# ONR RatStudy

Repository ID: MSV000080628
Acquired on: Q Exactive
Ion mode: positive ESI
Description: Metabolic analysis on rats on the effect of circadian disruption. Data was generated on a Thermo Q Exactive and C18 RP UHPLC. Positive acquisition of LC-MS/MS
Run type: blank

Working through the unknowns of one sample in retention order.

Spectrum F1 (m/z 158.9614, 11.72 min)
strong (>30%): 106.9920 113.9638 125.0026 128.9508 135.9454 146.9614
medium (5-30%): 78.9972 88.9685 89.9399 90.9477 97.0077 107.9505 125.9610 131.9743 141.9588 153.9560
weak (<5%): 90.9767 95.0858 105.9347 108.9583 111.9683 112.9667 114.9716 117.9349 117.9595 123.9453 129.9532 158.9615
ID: Reads as inorganic or metal-containing ion. (p = 0.80)

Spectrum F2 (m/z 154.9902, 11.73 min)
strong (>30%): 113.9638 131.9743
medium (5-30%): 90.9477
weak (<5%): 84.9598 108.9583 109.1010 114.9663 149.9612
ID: Reads as inorganic or metal-containing ion. (p = 0.80)

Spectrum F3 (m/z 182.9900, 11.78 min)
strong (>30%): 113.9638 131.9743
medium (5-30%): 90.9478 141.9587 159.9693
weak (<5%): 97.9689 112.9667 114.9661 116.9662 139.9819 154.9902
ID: Reads as inorganic or metal-containing ion. (p = 0.80)

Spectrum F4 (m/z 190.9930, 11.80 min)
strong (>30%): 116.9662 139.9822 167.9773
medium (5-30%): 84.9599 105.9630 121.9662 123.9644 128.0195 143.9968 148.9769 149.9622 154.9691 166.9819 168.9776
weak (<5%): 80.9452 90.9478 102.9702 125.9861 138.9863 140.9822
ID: Reads as inorganic or metal-containing ion. (p = 0.80)

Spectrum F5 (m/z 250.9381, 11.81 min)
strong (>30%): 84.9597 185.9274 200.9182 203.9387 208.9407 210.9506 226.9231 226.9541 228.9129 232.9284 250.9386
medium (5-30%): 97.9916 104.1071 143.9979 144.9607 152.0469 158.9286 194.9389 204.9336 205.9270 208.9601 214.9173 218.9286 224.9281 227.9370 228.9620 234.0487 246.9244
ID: Reads as inorganic or metal-containing ion. (p = 0.80)

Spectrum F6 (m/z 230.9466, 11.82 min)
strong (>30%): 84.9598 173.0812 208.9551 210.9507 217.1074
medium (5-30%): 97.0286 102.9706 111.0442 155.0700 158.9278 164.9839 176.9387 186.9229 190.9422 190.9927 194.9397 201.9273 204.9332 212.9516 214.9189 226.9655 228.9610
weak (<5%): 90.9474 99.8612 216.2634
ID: Reads as inorganic or metal-containing ion. (p = 0.80)

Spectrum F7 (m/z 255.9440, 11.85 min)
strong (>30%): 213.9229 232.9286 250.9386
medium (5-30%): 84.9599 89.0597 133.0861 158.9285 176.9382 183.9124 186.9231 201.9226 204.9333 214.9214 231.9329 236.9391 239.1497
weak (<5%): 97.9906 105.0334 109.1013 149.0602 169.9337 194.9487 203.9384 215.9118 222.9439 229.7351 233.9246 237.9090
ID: Reads as inorganic or metal-containing ion. (p = 0.80)

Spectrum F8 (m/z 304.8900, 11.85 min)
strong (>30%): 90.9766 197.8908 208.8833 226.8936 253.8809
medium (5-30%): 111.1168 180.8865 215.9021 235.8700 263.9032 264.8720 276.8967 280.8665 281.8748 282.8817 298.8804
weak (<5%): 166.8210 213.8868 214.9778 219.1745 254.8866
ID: Reads as inorganic or metal-containing ion. (p = 0.80)
